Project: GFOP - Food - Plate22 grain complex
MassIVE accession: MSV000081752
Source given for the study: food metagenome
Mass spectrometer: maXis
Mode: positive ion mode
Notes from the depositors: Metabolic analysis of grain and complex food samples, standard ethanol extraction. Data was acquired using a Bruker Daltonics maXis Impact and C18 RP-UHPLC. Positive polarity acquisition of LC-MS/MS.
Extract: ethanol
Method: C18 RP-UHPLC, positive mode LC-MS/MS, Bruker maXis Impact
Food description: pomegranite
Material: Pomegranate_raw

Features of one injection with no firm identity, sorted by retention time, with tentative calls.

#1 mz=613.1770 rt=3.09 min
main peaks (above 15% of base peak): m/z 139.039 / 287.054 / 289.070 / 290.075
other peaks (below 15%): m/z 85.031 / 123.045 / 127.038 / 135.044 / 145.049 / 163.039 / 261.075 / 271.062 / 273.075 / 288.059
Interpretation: Neutral losses: C12H20O10 to 289.070. Peaks explained: 273.075 C15H13O5+, 261.075 C14H13O5+, 139.039 C7H7O3+, 135.044 C8H7O2+. The ion is C27H33O16+.

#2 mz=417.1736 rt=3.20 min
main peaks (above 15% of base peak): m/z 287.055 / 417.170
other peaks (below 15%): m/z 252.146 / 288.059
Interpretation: No formula scored well. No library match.

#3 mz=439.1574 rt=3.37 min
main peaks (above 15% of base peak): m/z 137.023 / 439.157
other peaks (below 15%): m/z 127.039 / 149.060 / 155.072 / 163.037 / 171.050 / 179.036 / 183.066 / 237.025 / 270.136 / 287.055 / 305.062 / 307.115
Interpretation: Neutral losses: C5H8O4 to 307.115. Fragments: 307.115 C14H20NaO6+, 163.037 C7H8NaO3+, 137.023 C7H5O3+. Ion formula probably C19H28NaO10+. (p = 0.56)

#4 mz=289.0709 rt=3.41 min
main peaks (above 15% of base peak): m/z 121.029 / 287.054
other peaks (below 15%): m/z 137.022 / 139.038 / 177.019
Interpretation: Likely calcium adduct ion: CaC9H17N2O6+. (p = 0.69)

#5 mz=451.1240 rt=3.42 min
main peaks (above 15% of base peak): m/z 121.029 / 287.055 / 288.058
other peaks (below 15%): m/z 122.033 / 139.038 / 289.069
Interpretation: The ion is C21H23O11+. This scan alone may not settle the call. (p = 0.94)

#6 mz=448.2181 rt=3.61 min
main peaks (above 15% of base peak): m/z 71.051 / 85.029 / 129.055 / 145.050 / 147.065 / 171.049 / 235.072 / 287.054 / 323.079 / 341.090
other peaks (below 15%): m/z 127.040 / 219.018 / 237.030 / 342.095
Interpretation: Peaks explained: 171.049 C4H11O7+, 147.065 C6H11O4+, 129.055 C6H9O3+, 85.029 C4H5O2+. [M+NH4]+ of C20H30O10; probably 2-Phenylethyl D-rutinoside, CC1OC(OCC2OC(OCCc3ccccc3)C(O)C(O)C2O)C(O)C(O)C1O or a near isomer. (p = 0.75)

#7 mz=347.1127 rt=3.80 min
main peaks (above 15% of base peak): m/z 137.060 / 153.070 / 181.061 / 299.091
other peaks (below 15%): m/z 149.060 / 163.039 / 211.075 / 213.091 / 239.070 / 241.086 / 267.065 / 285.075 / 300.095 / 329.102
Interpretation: Neutral losses: H2O to 329.102. Fragments: 299.091 C17H15O5+, 239.070 C15H11O3+, 213.091 C14H13O2+, 211.075 C14H11O2+, 153.070 C12H9+, 137.060 C8H9O2+. Tentatively COc1cc(C2Oc3c(OC)cc(C(=O)O)cc3C2CO)ccc1O (C18H18O7, [M+H]+). (p = 0.50).
Possible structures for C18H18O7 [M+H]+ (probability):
COc1cc(C2Oc3c(OC)cc(C(=O)O)cc3C2CO)ccc1O, p=50%
something else, p=50%

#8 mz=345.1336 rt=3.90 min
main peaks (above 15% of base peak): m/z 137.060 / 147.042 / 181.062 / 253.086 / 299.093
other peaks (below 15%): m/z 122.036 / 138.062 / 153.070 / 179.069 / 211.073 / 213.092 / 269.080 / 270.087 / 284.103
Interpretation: Neutral losses: C2H6O to 299.093, C5H8O4 to 213.092. Assigned ions: 299.093 C17H15O5+, 253.086 C16H13O3+, 137.060 C8H9O2+. Ion formula probably C19H21O6+. (p = 0.67)
